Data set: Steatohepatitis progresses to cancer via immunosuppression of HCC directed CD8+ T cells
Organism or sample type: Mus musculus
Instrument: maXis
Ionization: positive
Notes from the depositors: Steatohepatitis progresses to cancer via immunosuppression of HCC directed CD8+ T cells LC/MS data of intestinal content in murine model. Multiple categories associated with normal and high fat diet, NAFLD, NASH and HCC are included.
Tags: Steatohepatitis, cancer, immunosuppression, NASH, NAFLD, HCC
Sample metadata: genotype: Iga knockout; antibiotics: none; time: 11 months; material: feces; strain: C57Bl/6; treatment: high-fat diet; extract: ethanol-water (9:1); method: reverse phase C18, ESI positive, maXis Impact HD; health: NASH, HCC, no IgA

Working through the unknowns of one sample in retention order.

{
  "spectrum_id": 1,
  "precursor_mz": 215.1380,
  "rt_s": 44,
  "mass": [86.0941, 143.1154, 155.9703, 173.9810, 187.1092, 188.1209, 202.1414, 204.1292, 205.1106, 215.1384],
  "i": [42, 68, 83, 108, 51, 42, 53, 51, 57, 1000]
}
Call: Best ion formula, uncertain: C10H19N2O3+. This scan alone may not settle the call.

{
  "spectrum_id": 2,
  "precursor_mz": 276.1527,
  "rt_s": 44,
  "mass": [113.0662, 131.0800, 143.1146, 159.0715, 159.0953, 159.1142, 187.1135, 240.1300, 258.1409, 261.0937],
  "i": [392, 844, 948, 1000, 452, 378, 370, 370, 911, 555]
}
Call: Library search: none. Formula: undetermined. Neutral losses: H2O to 258.1409, 2 H2O to 240.1300. Low-mass fragments fit 131.0800 C5H11N2O2+.

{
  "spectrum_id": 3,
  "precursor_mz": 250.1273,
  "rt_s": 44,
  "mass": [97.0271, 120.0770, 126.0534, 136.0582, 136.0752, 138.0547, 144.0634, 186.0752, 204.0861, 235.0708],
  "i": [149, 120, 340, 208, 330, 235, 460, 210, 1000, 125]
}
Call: Ion C10H20NO6+, likely [M+H]+ of C10H19NO6; structure open. This scan alone may not settle the call. Confidence 0.71.
Chance of each structure for C10H19NO6 [M+H]+: CCOC1OC(CO)C(O)C(O)C1NC(C)=O 0.31; COC1OC(CO)C(O)C(OC)C1NC(C)=O 0.15; other 0.54
Fragment ions: 97.0271: C5H5O2+; 126.0534: C6H8NO2+; 136.0752: C8H10NO+; 138.0547: C7H8NO2+; 186.0752: C8H12NO4+; 204.0861: C8H14NO5+

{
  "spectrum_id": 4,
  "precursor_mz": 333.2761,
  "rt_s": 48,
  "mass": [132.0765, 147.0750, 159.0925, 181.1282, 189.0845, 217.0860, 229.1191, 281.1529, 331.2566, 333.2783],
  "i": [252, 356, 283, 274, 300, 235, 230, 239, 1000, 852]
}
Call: Best ion formula, uncertain: C22H37O2+. This scan alone may not settle the call. Some main peaks are unassigned, so the spectrum may be mixed.

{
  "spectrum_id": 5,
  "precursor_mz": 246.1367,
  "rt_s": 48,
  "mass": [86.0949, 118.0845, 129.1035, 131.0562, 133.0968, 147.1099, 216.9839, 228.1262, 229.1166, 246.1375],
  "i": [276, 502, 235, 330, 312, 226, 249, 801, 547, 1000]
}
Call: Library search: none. Formula: undetermined.

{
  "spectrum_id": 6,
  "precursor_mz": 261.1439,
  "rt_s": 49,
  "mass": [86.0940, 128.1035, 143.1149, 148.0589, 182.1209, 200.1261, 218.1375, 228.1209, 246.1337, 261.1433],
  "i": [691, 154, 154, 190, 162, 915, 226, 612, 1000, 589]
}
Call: Composition C11H21N2O5+; not identified further. This scan alone may not settle the call.

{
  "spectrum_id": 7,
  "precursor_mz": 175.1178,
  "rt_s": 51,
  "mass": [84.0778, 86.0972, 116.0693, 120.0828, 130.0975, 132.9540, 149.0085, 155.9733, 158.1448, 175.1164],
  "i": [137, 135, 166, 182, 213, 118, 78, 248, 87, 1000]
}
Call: Best ion formula, uncertain: C6H15N4O2+. This scan alone may not settle the call.

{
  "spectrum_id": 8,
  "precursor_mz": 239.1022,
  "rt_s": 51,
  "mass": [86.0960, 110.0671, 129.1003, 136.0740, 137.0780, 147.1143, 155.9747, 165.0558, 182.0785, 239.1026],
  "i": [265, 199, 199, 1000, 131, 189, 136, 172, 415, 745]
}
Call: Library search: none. Formula: undetermined. Low-mass fragments fit 86.0960 C5H12N+. Commonly read as 86.0960 (leucine or isoleucine immonium), though other structures fit.

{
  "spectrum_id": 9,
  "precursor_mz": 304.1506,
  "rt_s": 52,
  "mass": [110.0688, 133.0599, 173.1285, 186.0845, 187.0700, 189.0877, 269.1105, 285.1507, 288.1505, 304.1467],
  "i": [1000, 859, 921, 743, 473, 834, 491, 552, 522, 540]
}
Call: Best ion formula, uncertain: C12H22N3O6+. This scan alone may not settle the call.

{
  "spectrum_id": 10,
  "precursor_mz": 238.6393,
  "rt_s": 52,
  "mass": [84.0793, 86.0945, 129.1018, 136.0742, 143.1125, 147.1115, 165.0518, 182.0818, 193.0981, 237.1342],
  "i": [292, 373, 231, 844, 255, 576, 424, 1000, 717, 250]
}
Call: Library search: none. Formula: undetermined.

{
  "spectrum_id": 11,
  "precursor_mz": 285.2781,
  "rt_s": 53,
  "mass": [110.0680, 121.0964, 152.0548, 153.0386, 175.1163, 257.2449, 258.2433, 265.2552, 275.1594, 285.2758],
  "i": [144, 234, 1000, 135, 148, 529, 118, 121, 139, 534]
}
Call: Best ion formula, uncertain: C18H37O2+. Some main peaks are unassigned, so the spectrum may be mixed.

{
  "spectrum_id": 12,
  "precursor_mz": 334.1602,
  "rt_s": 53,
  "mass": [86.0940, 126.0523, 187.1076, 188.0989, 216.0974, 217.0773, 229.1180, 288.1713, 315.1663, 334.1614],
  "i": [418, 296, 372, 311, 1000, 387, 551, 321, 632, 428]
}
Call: Best ion formula, uncertain: C13H24N3O7+. This scan alone may not settle the call.

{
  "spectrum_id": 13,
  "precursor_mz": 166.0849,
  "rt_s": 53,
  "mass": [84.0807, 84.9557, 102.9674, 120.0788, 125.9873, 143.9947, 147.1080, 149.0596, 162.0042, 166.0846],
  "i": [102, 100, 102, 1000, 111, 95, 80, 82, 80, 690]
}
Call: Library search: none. Formula: undetermined. Neutral losses: CH2O2 to 120.0788. Low-mass fragments fit 84.0807 C5H10N+.

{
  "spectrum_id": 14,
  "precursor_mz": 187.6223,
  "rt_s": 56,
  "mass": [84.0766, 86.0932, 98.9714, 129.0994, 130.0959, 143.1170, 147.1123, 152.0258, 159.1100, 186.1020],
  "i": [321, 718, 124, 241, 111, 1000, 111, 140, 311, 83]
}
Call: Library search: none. Formula: undetermined.

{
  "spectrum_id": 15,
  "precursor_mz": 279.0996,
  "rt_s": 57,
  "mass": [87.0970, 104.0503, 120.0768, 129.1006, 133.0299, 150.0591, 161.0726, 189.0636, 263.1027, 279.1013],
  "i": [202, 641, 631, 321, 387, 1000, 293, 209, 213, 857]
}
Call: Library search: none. Formula: undetermined.

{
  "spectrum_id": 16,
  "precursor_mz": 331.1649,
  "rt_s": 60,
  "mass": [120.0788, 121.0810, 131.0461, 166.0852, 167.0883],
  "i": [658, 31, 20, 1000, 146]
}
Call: Composition C18H23N2O4+; not identified further. This scan alone may not settle the call. Confidence 0.97.
Fragment ions: 166.0852: C9H12NO2+

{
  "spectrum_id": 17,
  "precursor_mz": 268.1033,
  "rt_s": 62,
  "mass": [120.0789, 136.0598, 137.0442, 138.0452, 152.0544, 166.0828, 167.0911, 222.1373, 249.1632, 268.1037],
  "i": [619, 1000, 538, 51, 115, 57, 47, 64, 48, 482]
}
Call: Ion C10H14N5O4+, likely [M+H]+ of C10H13N5O4; structure open. This scan alone may not settle the call. Confidence 0.85.
Chance of each structure for C10H13N5O4 [M+H]+: Adenosine, Nc1ncnc2c1ncn2C1OC(CO)C(O)C1O 0.15; Nc1nc(=O)c2ncn(C3OC(CO)CC3O)c2[nH]1 0.05; other 0.80
Fragment ions: 136.0598: C4H10NO4+; 137.0442: C5H5N4O+; 167.0911: C7H11N4O+; 268.1037: C10H14N5O4+ (precursor)

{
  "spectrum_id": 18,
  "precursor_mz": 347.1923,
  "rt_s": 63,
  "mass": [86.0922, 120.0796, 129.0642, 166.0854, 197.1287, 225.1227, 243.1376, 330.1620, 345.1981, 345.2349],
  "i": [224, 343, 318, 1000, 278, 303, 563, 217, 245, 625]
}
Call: Best ion formula, uncertain: C14H27N4O6+. This scan alone may not settle the call.

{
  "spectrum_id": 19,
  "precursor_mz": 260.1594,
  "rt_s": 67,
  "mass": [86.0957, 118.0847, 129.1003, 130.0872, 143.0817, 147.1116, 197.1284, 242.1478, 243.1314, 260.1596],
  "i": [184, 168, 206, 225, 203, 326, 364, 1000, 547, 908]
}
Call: Best ion formula, uncertain: C11H22N3O4+.

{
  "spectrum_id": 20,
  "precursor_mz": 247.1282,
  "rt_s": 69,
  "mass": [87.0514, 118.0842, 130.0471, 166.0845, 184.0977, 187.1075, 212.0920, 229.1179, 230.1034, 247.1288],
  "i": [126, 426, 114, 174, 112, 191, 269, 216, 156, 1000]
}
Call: Composition C10H19N2O5+; not identified further. This scan alone may not settle the call.

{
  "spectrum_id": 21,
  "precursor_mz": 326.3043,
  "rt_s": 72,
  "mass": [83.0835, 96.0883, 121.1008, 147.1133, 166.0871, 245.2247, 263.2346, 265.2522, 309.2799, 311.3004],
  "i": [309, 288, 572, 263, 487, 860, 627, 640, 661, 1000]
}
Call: Composition C20H40NO2+; not identified further. Some main peaks are unassigned, so the spectrum may be mixed.

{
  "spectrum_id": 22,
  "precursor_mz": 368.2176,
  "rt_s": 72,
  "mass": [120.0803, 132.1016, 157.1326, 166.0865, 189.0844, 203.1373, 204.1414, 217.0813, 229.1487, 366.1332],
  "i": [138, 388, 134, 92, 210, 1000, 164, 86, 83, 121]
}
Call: Best ion formula, uncertain: C18H30N3O5+. Confidence 0.54.
Fragment ions: 120.0803: C8H10N+; 132.1016: C6H14NO2+; 157.1326: C8H17N2O+; 203.1373: C9H19N2O3+; 217.0813: C8H13N2O5+

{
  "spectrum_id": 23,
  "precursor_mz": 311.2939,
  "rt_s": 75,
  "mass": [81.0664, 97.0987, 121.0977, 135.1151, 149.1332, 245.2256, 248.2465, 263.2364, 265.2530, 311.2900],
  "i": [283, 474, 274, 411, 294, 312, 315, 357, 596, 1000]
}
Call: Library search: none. Formula: undetermined.

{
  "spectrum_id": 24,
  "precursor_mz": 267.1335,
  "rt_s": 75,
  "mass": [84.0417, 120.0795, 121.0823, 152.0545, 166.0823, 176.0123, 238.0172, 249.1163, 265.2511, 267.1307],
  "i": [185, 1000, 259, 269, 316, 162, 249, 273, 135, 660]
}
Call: Tentatively H-Thr-Phe-OH, CC(O)C(N)C(=O)NC(Cc1ccccc1)C(=O)O or a related isomer (C13H18N2O4, [M+H]+). Some main peaks are unassigned, so the spectrum may be mixed.

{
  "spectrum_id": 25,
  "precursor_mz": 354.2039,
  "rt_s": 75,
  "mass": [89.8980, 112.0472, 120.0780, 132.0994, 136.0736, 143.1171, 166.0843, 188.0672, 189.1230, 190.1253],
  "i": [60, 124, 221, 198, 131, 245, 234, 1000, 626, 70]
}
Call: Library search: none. Formula: undetermined. Low-mass fragments fit 143.1171 C7H15N2O+.

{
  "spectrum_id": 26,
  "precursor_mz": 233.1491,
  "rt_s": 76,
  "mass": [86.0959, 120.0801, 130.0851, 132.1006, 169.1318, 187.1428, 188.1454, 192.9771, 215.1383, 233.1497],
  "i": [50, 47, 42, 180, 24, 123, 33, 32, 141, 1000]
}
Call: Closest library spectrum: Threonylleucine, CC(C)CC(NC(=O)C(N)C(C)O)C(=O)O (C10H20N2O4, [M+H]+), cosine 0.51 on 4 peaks; too weak to name it. Tentative formulas, best first: C10H21N2O4+ (55% of fragment height). If right, neutral C10H20N2O4, [M+H]+. Under C10H21N2O4+: main product ions: 215.1383 C10H19N2O3+, 187.1428 C9H19N2O2+, 169.1318 C9H17N2O+, 132.1006 C6H14NO2+, 130.0851 C6H12NO2+, 120.0801 C8H10N+, 86.0959 C5H12N+. Neutral losses: H2O to 215.1383, CH2O2 to 187.1428, CH2O2 + H2O to 169.1318.

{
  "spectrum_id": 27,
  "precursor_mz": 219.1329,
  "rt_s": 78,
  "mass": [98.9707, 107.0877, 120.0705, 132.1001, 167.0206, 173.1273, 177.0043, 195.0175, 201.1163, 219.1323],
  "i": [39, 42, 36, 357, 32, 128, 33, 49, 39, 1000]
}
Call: Tentatively Serylleucine, CC(C)CC(NC(=O)C(N)CO)C(=O)O or a related isomer (C9H18N2O4, [M+H]+). Confidence 0.56.
Chance of each structure for C9H18N2O4 [M+H]+: Serylleucine, CC(C)CC(NC(=O)C(N)CO)C(=O)O 0.45; Ser-Ile, CCC(C)C(NC(=O)C(N)CO)C(=O)O 0.04; other 0.51
Fragment ions: 132.1001: C6H14NO2+; 173.1273: C8H17N2O2+; 219.1323: C9H19N2O4+ (precursor)

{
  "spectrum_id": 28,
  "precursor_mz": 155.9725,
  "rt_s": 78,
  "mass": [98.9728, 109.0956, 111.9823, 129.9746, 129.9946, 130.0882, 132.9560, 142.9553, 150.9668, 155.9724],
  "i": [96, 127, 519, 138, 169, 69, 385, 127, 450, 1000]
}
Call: Reads as inorganic or metal-containing ion. Confidence 0.80.

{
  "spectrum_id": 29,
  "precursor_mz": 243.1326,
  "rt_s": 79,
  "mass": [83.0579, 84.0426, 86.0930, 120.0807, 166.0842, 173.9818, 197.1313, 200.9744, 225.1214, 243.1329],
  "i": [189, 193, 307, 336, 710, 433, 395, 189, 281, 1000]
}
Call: Best ion formula, uncertain: C11H19N2O4+. This scan alone may not settle the call.

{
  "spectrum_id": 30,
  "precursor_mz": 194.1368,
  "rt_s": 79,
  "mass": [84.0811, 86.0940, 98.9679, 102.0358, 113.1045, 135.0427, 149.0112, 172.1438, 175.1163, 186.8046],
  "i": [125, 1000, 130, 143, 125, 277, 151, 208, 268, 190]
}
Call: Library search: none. Formula: undetermined.

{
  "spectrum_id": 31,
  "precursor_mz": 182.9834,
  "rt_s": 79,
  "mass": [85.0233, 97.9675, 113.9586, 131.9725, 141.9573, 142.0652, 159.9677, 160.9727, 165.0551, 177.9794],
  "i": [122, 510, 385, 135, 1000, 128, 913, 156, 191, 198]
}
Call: Reads as inorganic or metal-containing ion. Confidence 0.80.

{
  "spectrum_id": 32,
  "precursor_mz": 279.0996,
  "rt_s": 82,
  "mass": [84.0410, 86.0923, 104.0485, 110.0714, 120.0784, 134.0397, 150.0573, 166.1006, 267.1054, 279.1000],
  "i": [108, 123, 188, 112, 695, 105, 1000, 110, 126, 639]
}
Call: Likely gamma-Glutamylmethionine, CSCCC(NC(=O)CCC(N)C(=O)O)C(=O)O or a close isomer (C10H18N2O5S, [M+H]+). This scan alone may not settle the call. Confidence 0.73.
Chance of each structure for C10H18N2O5S [M+H]+: gamma-Glutamylmethionine, CSCCC(NC(=O)CCC(N)C(=O)O)C(=O)O 0.45; other 0.55
Fragment ions: 104.0485: C7H6N+; 150.0573: C5H12NO2S+; 279.1000: C10H19N2O5S+ (precursor)

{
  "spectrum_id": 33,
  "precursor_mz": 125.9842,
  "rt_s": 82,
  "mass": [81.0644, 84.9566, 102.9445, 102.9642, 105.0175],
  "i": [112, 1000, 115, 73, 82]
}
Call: Reads as inorganic or metal-containing ion. This scan alone may not settle the call. Confidence 0.74.

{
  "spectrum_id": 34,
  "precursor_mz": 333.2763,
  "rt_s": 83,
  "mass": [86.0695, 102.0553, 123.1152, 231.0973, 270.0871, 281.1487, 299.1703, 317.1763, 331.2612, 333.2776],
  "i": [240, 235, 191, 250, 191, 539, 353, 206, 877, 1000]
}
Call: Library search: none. Formula: undetermined. Low-mass fragments fit 123.1152 C9H15+.
